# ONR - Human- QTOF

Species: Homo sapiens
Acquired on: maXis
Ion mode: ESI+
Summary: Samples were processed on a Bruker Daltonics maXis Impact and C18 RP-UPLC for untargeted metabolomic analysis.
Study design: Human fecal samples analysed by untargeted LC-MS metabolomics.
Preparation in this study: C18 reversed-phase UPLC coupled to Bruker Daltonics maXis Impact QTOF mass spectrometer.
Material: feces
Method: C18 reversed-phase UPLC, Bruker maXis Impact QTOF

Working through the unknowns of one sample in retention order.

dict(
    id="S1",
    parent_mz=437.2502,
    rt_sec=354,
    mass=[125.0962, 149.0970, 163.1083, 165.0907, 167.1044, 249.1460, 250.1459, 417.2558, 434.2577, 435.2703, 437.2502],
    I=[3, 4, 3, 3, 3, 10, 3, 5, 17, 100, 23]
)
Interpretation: Best ion formula, uncertain: C22H38NaO7+. The call may need more than this one scan. Much of the strong signal is not assigned to this ion.

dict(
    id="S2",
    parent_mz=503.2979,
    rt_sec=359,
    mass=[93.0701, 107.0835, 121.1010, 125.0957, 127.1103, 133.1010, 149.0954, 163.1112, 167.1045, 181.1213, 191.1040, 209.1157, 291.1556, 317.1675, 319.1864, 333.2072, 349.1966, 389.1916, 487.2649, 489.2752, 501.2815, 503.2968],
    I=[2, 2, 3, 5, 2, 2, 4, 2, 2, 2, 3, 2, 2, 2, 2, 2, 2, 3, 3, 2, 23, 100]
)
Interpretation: Best ion formula, uncertain: C22H48O10P+. The call may need more than this one scan.

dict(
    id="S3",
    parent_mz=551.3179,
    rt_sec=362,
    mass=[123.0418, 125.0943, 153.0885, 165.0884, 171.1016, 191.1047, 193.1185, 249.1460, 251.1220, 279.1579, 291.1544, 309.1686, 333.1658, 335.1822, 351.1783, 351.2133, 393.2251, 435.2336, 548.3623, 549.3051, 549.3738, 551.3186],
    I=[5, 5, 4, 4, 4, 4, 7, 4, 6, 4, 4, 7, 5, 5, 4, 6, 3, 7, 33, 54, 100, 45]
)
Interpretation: Best ion formula, uncertain: C28H48NaO9+.

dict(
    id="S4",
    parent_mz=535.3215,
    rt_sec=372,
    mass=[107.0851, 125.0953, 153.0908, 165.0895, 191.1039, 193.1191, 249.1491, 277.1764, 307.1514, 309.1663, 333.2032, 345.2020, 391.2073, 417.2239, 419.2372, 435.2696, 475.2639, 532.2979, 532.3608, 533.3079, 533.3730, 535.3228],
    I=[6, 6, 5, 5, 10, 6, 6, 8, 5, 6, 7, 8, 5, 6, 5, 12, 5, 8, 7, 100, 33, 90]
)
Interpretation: By mass alone: 153.0908 C9H13O2+, 107.0851 C8H11+.

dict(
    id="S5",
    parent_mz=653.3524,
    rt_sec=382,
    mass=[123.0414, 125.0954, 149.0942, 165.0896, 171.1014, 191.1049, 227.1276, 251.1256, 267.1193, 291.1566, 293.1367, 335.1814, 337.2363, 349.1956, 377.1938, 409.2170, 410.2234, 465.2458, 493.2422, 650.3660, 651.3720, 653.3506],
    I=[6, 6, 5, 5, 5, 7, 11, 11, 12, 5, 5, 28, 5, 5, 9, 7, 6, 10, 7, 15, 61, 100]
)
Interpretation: By mass alone: 171.1014 C9H15O3+, 125.0954 C8H13O+.

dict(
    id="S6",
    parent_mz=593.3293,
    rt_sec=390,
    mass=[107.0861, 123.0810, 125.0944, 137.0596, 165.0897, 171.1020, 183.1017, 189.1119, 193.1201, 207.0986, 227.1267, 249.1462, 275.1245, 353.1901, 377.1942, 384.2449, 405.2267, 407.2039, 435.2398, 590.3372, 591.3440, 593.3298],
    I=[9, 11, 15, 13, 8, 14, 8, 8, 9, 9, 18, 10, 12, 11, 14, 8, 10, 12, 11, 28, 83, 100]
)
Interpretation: By mass alone: 137.0596 C8H9O2+.

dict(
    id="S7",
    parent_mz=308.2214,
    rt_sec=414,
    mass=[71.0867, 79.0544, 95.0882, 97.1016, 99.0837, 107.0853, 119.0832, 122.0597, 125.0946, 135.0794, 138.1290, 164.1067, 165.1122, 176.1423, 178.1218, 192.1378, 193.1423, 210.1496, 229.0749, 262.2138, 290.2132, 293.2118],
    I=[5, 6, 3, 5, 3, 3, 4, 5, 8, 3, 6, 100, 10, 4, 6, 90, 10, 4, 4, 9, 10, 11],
    ion=["", "C6H7+", "", "C7H13+", "", "", "", "C7H8NO+", "", "", "", "C10H14NO+", "", "", "C11H16NO+", "C12H18NO+", "", "", "", "", "", ""]
)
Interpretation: Best ion formula, uncertain: C18H30NO3+. This scan alone may not settle the call.

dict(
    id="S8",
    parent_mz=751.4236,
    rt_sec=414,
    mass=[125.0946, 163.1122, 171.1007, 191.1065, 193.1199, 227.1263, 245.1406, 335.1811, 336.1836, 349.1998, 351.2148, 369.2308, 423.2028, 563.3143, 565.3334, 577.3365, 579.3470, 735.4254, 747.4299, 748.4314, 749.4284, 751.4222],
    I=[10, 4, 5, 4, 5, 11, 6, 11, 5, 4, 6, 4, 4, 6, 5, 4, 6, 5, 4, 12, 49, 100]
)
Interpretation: No annotation.

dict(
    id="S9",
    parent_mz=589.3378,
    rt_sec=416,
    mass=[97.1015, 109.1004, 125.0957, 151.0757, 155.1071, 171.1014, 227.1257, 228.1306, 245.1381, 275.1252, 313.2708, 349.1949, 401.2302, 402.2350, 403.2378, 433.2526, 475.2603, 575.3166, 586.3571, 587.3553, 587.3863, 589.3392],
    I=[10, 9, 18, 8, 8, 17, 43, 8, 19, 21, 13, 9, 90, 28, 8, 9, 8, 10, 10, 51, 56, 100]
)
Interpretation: By mass alone: 171.1014 C9H15O3+, 125.0957 C8H13O+, 109.1004 C8H13+, 97.1015 C7H13+.

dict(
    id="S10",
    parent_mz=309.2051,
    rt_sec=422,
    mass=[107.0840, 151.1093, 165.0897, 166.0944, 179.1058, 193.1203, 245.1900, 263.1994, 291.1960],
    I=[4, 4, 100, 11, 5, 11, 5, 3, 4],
    ion=["", "", "C10H13O2+", "", "C11H15O2+", "", "C17H25O+", "", ""]
)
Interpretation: Ion C18H29O4+, likely [M+H]+ of C18H28O4; structure open. This scan alone may not settle the call.

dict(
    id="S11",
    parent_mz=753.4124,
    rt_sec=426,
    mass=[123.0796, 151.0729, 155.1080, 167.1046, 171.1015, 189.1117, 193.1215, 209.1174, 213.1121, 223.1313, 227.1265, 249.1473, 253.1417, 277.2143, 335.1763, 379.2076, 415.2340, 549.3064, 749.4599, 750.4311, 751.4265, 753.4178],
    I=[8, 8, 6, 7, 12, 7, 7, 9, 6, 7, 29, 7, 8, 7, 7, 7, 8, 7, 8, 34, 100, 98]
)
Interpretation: By mass alone: 171.1015 C9H15O3+.

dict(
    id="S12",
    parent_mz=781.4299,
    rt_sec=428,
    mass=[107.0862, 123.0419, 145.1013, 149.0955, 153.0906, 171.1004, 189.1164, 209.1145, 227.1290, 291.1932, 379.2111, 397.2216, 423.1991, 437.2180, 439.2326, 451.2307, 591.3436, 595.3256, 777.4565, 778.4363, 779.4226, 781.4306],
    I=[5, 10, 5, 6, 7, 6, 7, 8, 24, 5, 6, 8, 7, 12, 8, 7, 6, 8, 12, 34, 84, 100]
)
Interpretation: By mass alone: 149.0955 C10H13O+, 145.1013 C11H13+.

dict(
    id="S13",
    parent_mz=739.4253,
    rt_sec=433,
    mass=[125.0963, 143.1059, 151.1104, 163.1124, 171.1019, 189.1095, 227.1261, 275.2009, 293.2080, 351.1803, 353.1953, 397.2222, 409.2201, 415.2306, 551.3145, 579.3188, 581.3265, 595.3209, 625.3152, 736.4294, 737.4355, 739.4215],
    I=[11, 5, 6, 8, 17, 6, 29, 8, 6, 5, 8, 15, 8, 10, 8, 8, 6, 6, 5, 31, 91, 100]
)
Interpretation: By mass alone: 143.1059 C8H15O2+, 125.0963 C8H13O+.

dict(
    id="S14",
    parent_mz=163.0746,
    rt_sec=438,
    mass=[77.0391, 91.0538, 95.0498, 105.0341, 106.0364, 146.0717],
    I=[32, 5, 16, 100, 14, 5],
    ion=["C6H5+", "C7H7+", "C6H7O+", "C7H5O+", "", ""]
)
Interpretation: Ion formula C10H11O2+; adduct and structure open. This scan alone may not settle the call.
Possible structures (probability): 0.30 Benzoylacetone, CC(=O)CC(=O)c1ccccc1 as [M+H]+ | 0.05 2-hydroxypropyl benzoate, CC(O)COC(=O)c1ccccc1 as [M+H-H2O]+ | 0.03 Allyl benzoate, C=CCOC(=O)c1ccccc1 as [M+H]+ | 0.62 none of these

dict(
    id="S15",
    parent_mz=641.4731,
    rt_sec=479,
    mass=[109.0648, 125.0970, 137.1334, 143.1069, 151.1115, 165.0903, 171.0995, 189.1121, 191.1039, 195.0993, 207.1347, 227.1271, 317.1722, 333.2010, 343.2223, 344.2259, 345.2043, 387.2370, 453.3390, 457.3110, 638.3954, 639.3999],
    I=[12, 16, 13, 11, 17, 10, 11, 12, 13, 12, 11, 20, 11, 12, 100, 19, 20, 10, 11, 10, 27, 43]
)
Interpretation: By mass alone: 151.1115 C10H15O+, 143.1069 C8H15O2+, 109.0648 C7H9O+.

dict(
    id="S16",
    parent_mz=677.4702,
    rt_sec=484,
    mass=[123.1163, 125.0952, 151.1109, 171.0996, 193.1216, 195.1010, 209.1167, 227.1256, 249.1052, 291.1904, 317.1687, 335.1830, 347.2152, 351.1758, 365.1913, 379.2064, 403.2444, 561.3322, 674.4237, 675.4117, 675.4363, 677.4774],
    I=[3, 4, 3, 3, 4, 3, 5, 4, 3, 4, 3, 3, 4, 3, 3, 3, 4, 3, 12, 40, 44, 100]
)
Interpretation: By mass alone: 123.1163 C9H15+.

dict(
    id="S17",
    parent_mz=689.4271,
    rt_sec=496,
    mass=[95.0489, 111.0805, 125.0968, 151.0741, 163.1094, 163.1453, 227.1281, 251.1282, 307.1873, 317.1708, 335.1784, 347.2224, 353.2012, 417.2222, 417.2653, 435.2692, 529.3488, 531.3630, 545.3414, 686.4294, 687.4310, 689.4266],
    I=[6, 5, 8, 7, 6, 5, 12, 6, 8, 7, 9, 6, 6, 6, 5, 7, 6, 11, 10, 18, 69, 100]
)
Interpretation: By mass alone: 111.0805 C7H11O+, 95.0489 C6H7O+.

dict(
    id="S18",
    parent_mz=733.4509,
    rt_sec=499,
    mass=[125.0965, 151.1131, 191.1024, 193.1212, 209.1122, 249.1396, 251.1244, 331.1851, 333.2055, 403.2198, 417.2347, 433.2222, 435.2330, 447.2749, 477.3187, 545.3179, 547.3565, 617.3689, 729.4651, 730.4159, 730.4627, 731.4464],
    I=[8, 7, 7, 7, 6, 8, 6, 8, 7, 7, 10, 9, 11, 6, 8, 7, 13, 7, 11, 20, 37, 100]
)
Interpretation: Unassigned.

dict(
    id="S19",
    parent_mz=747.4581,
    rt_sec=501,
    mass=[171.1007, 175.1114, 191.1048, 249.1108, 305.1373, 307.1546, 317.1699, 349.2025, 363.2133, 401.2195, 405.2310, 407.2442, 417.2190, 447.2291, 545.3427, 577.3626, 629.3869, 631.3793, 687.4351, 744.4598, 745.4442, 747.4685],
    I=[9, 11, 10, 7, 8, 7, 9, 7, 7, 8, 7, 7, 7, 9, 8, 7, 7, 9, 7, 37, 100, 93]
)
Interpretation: No confident match or formula.

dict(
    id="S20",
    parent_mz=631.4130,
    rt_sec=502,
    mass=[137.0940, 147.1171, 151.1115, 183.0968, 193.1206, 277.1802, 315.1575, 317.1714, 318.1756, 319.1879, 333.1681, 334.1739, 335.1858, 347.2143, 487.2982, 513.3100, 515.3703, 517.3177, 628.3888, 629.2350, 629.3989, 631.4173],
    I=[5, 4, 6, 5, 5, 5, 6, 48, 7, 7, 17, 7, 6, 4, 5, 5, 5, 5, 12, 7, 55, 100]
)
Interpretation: By mass alone: 151.1115 C10H15O+.

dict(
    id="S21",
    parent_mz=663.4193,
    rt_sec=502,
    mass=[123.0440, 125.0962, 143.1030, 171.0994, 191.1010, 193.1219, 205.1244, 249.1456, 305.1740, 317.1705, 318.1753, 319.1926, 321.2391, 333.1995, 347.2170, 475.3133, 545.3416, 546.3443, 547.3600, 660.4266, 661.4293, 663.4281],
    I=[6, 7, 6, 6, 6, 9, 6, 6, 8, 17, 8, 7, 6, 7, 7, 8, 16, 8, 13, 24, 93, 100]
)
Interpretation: By mass alone: 125.0962 C8H13O+, 123.0440 C7H7O2+.

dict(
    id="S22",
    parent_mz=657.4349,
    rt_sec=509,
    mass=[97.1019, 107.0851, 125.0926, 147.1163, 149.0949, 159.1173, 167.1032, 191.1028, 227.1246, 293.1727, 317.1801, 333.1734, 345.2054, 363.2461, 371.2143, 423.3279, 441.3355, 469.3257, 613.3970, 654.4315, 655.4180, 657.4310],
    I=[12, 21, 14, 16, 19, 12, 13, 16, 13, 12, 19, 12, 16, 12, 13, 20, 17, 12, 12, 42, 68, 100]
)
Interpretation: By mass alone: 147.1163 C11H15+, 107.0851 C8H11+.
